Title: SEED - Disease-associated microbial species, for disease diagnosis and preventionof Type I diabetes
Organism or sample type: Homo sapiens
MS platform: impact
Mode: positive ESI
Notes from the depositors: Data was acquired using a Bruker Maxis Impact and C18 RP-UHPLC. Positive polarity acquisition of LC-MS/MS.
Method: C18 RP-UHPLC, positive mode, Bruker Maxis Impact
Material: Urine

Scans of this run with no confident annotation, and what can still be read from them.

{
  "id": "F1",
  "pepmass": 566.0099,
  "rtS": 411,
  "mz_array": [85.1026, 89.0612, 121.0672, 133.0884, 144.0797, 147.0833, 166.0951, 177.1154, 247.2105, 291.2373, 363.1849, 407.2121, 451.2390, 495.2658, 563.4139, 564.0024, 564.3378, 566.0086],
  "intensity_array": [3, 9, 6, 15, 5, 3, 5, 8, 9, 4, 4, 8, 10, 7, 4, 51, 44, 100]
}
Fragments with one fitting formula: 89.0612 C4H9O2+, 85.1026 C6H13+. Often a marker: 89.0612 (polyethylene glycol unit); isomers are possible.

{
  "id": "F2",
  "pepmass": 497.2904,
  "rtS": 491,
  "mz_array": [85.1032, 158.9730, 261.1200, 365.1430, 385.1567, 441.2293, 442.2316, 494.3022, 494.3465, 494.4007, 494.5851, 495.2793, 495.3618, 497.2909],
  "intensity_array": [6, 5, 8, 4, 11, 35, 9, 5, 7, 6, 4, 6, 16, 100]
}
Precursor loses C4H8 to 441.2293. Fragments with one fitting formula: 85.1032 C6H13+.

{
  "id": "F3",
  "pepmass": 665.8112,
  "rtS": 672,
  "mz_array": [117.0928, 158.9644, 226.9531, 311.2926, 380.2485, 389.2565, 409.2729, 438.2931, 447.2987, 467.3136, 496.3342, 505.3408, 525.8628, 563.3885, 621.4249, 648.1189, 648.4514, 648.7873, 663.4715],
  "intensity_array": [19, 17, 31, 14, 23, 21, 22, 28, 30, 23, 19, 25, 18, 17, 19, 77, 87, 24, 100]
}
Precursor loses NH3 to 648.7873. Fragments with one fitting formula: 117.0928 C6H13O2+.
